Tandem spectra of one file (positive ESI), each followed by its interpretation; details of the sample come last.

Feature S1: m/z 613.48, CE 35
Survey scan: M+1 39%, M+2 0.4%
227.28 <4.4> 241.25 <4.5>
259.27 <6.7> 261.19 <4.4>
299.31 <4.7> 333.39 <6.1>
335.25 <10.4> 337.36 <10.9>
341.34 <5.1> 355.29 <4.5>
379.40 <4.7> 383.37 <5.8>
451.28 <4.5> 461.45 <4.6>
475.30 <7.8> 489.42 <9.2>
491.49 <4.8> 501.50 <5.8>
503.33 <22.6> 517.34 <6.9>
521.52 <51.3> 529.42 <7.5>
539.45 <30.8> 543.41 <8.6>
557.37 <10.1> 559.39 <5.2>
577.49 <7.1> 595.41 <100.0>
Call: Tentative composition C39H65O5+. The call may need more than this one scan. It comes off at 45.1 min.

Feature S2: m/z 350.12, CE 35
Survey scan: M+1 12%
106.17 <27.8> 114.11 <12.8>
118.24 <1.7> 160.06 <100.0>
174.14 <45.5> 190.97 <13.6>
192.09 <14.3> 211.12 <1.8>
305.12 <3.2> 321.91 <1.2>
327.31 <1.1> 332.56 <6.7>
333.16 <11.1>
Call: Tentative composition C16H20N3O4S+. The call may need more than this one scan. It comes off at 13.3 min.

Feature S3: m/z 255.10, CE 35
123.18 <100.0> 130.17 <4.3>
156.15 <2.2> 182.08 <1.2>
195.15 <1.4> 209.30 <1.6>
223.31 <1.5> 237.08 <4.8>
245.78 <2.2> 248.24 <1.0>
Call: Tentative composition C11H15N2O5+. The call may need more than this one scan. It comes off at 7.3 min.

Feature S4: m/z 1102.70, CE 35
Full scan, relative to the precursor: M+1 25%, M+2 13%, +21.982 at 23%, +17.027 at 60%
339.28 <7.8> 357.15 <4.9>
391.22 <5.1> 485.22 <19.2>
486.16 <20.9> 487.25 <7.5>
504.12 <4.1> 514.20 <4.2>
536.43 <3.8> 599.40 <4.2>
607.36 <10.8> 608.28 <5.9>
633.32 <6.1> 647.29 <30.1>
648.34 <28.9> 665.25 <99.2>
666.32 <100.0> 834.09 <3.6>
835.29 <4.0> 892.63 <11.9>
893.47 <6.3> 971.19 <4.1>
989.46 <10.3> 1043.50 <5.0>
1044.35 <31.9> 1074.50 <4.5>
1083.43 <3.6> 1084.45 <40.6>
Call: Tentative composition C56H100N3O18+. The call may need more than this one scan. (p = 0.51). It comes off at 15.4 min.

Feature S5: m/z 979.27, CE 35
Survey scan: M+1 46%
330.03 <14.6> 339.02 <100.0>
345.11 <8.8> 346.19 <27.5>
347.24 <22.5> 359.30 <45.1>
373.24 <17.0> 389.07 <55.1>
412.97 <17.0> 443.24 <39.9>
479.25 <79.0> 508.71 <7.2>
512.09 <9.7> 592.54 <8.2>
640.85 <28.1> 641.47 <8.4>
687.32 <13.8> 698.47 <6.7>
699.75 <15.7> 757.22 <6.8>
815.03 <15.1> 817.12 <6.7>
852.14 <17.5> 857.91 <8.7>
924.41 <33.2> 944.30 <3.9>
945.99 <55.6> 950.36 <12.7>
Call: Tentative composition C44H51O25+. This scan alone may not settle the call. (p = 0.76). It comes off at 22.5 min.

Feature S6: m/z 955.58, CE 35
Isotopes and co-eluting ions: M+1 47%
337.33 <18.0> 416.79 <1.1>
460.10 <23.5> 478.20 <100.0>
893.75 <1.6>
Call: Tentative composition C46H89N2O14P2+. Another ion of the same compound would help confirm this. It comes off at 40.4 min.

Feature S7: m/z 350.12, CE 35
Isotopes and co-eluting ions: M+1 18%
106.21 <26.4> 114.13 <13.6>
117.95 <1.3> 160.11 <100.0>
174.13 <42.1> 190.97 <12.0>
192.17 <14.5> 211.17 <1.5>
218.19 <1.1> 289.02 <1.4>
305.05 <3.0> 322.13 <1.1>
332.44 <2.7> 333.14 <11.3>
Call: Tentative composition C16H20N3O4S+. The call may need more than this one scan. It comes off at 11.3 min.

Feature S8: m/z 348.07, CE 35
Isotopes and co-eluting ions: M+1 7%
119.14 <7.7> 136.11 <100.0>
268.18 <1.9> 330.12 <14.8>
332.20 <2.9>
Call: Tentative composition C10H15N5O7P+. The call may need more than this one scan. It comes off at 11.8 min.

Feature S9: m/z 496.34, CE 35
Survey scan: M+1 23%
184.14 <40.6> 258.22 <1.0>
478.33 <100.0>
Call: Tentative composition C24H51NO7P+. The call may need more than this one scan. (p = 0.83). It comes off at 49.0 min.

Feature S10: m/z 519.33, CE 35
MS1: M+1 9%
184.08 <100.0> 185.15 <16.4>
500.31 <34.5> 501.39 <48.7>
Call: Tentative composition C26H49NO7P+. The selected precursor is its M+1 isotope peak. It comes off at 39.0 min.

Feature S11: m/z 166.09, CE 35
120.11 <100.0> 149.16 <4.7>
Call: Tentative composition C9H12NO2+. This scan alone may not settle the call. It comes off at 14.9 min.

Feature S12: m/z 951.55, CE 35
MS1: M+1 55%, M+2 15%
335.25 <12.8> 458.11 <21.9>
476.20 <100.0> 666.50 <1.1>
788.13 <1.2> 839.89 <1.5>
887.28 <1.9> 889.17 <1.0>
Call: Tentatively the lipid LPE 18:3 (C23H42NO7P, [2M+H]+). Another ion of the same compound would help confirm this. (p = 0.67). It comes off at 38.0 min.

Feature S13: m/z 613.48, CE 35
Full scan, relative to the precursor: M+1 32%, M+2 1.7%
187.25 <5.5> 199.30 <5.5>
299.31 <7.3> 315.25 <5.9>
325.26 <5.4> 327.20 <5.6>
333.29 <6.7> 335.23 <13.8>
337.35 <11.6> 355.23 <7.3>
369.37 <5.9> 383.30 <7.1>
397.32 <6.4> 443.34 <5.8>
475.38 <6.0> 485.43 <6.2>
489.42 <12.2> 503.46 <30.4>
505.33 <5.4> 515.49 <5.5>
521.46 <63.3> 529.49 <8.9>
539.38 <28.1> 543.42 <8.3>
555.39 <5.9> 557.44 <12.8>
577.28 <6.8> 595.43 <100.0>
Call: Tentative composition C39H65O5+. The call may need more than this one scan. It comes off at 43.7 min.

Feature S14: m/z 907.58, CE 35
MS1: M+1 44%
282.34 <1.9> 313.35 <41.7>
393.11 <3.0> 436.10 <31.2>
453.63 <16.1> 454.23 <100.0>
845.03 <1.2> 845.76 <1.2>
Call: Tentatively the lipid LPE 16:0 (C21H44NO7P, [2M+H]+). Another ion of the same compound would help confirm this. (p = 0.66). It comes off at 42.7 min.

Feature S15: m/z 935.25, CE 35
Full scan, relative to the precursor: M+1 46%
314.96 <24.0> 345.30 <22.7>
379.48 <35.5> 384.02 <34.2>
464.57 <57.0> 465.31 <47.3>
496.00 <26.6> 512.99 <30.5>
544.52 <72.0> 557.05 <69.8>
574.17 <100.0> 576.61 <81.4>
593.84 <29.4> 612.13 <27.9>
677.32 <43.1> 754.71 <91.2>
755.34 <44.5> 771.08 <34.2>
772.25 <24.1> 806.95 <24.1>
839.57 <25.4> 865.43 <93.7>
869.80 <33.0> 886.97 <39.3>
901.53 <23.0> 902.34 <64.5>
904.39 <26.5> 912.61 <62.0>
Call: Tentative composition C42H47O24+. This scan alone may not settle the call. It comes off at 21.3 min.

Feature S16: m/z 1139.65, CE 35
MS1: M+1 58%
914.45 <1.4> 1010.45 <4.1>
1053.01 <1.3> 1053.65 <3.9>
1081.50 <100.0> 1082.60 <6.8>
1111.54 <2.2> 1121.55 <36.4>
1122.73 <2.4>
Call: Tentative composition C60H92KN8O11+. Another ion of the same compound would help confirm this. It comes off at 48.5 min.

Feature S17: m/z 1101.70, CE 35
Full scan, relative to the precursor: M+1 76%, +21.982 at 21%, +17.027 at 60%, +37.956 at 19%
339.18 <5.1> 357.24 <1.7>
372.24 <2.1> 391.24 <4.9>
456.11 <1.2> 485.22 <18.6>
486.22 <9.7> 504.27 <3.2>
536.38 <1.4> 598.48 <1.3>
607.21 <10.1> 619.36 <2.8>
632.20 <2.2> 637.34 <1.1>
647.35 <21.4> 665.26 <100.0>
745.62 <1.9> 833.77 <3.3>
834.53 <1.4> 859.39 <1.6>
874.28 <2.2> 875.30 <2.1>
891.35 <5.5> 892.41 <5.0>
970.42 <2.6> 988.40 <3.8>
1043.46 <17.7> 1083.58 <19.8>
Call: [M+H]+ of C60H92N8O11; a weak lead is Aureobasidin A, CCC(C)C1NC(=O)C2CCCN2C(=O)C(Cc2ccccc2)N(C)C(=O)C(Cc2ccccc2)NC(=O)C(C(C)C)N(C)C(=O)C(C(C)CC)OC(=O)C(C(C)(C)O)N(C)C(=O)C(CC(C)C)NC(=O)C(C(C)C)N(C)C1=O or something close to it. This scan alone may not settle the call. (p = 0.52). It comes off at 21.5 min.
Structure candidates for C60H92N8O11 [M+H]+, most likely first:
  Aureobasidin A, CCC(C)C1NC(=O)C2CCCN2C(=O)C(Cc2ccccc2)N(C)C(=O)C(Cc2ccccc2)NC(=O)C(C(C)C)N(C)C(=O)C(C(C)CC)OC(=O)C(C(C)(C)O)N(C)C(=O)C(CC(C)C)NC(=O)C(C(C)C)N(C)C1=O: 0.52
  CCC(C)C1OC(=O)C(C(C)(C)O)N(C)C(=O)C(CC(C)C)NC(=O)C(C(C)C)N(C)C(=O)C(CC(C)C)NC(=O)C2CCCN2C(=O)C(Cc2ccccc2)N(C)C(=O)C(Cc2ccccc2)NC(=O)C(C(C)C)N(C)C1=O: 0.11
  CCC(C)C1NC(=O)C2CCCN2C(=O)C(Cc2ccccc2)N(C)C(=O)C(Cc2ccccc2)NC(=O)C(C(C)C)N(C)C(=O)C(C(C)CC)OC(=O)C(C(O)CC)N(C)C(=O)C(CC(C)C)NC(=O)C(C(C)C)N(C)C1=O: 0.03
  CCC(C)C1NC(=O)C2CCCN2C(=O)C(Cc2ccccc2)N(C)C(=O)C(Cc2ccccc2)NC(=O)C(C(C)C)N(C)C(=O)C(C(C)CC)OC(=O)C(C(C)CO)N(C)C(=O)C(CC(C)C)NC(=O)C(C(C)C)N(C)C1=O: 0.03
  other: 0.31

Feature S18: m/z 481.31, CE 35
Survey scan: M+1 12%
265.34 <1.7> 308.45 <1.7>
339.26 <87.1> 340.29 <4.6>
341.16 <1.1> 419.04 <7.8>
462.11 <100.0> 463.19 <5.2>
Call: Tentative composition C23H47NO7P+. The selected precursor is its M+1 isotope peak. It comes off at 43.9 min.

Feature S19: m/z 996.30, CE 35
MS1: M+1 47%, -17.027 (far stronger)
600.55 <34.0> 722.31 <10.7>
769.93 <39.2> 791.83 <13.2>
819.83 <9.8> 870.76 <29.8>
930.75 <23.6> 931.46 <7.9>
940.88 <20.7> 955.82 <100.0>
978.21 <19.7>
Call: Tentative composition C44H54NO25+. Another ion of the same compound would help confirm this. It comes off at 22.6 min.

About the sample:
Source given for the study: Spinacia oleracea
Acquired on: LTQ-FT (Thermo Fisher Scientific)
Sample metadata: treatment: UV cut film; organism: Spinacia oleracea; tissue: leaf
